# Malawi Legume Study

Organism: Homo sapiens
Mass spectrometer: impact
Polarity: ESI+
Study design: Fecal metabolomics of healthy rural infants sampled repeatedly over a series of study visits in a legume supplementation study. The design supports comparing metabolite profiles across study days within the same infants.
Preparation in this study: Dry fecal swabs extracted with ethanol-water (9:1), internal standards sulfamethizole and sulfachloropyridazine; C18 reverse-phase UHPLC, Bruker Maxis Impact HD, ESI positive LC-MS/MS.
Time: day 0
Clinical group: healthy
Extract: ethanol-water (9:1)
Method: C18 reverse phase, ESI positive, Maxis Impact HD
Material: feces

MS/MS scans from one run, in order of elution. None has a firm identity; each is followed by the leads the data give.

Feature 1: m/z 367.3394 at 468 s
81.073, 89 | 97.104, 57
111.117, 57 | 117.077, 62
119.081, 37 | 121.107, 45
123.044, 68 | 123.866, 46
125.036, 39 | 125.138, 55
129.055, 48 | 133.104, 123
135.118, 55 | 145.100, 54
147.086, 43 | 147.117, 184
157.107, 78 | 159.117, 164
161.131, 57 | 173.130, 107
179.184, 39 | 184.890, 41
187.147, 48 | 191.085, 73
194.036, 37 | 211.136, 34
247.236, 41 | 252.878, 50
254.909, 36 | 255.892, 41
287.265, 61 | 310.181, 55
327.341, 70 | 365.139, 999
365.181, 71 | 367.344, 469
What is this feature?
Ion formula C27H43+; adduct and structure open. A better scan would help confirm this. Some main peaks are unassigned, so the spectrum may be mixed.

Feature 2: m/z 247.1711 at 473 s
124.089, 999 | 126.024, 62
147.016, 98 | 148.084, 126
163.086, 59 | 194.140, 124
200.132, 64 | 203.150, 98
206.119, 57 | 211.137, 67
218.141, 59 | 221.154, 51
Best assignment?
Ion formula C12H19N6+; adduct and structure open. A better scan would help confirm this. Some main peaks are unassigned, so the spectrum may be mixed.

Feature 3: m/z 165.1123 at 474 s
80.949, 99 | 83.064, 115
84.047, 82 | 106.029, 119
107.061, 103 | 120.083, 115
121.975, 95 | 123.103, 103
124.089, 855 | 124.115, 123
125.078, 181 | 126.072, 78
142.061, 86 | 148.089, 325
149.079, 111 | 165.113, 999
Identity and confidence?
Ion formula probably C8H13N4+. A better scan would help confirm this.

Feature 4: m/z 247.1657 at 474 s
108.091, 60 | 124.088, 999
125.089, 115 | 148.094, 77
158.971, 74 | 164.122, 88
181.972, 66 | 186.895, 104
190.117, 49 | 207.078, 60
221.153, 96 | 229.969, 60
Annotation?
Ion formula C12H19N6+; adduct and structure open. A better scan would help confirm this.
Peak formulas, by exact mass: 221.153 C10H17N6+ loss of C2H2; 124.088 C6H10N3+

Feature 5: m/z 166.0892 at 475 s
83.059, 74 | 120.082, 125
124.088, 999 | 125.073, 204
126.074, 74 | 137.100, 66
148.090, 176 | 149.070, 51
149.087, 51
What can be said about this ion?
Likely formula C9H11NO2 ([M+H]+, ion C9H12NO2+). A better scan would help confirm this.
Peak formulas, by exact mass: 120.082 C8H10N+ loss of CH2O2
Structure candidates for C9H11NO2 [M+H]+, most likely first: Methacetin, COc1ccc(NC(C)=O)cc1: 0.33; Phenylalanine, NC(Cc1ccccc1)C(=O)O: 0.03; other: 0.64

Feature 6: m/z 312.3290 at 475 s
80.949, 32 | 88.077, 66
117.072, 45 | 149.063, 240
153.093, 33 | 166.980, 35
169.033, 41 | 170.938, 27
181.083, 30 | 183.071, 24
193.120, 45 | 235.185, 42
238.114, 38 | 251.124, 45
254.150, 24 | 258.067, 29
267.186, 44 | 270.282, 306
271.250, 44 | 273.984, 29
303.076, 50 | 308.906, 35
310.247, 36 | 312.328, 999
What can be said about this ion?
Ion formula probably C20H42NO+. A better scan would help confirm this.

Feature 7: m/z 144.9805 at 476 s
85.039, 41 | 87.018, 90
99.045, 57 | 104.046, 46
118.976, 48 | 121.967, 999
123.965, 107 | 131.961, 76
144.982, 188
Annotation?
Likely inorganic or metal-containing ion. A better scan would help confirm this.

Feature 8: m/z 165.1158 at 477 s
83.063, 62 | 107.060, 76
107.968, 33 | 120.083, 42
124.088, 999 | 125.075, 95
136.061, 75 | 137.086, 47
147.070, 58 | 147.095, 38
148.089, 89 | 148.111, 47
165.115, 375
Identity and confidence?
Ion formula probably C8H13N4+. A better scan would help confirm this.
Peak formulas, by exact mass: 165.115 C8H13N4+ (precursor); 124.088 C6H10N3+ loss of C2H3N; 107.060 C6H7N2+ loss of C2H6N2

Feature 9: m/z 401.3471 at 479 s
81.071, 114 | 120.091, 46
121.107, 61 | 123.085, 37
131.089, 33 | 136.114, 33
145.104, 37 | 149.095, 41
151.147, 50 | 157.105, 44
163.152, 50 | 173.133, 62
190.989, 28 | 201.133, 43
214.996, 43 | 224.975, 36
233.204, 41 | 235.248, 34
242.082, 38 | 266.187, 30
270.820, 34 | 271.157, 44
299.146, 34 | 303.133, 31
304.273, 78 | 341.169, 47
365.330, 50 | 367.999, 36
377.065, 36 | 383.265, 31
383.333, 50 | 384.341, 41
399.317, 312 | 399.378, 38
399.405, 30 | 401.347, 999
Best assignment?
Ion formula probably C27H45O2+. A better scan would help confirm this.

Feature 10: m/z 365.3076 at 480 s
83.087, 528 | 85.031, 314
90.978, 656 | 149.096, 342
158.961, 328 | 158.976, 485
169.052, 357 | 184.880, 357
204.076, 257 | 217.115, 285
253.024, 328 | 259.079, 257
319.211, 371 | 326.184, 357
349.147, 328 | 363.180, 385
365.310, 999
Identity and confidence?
Ion formula probably C21H42NaO3+. This ion alone may not settle the call.

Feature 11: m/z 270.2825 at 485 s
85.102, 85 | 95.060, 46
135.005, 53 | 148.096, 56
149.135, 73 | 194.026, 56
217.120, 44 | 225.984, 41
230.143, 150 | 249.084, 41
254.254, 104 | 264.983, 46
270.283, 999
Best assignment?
Ion formula probably C17H36NO+. A better scan would help confirm this.

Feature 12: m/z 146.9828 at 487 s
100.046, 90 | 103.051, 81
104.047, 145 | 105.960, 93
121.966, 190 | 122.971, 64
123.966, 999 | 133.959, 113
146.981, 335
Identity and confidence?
Likely inorganic or metal-containing ion.

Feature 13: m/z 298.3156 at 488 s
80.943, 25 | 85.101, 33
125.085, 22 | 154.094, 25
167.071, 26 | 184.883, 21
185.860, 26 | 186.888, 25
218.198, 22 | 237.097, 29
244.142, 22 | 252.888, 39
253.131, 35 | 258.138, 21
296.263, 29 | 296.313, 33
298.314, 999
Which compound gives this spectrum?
Ion formula probably C19H40NO+. A better scan would help confirm this.

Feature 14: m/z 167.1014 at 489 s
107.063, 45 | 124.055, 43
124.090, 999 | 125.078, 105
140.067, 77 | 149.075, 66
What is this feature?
Ion formula probably C8H12N3O+. What was isolated is the M+1 isotope of that ion.

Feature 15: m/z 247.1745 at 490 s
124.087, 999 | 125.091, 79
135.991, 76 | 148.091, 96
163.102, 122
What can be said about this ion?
Tentative formulas, best first: C13H27O2S+ (59% of fragment height). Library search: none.

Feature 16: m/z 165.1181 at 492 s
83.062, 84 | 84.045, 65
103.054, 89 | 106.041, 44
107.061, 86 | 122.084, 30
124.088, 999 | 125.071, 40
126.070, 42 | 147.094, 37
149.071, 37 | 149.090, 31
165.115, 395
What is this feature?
No confident formula. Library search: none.
